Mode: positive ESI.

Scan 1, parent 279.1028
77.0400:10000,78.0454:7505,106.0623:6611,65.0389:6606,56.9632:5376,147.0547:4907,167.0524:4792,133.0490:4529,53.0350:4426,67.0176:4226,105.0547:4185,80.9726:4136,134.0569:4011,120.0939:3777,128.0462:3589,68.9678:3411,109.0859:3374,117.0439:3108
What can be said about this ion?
Low-mass fragments fit 65.0389 C5H5+. Eluted at 0.3 min.

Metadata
Sample origin: Antarctic bacteria
Acquired on: Agilent QTOF
Run details: treatment: sodium nitroprusside (SNP); medium: CGA
Study: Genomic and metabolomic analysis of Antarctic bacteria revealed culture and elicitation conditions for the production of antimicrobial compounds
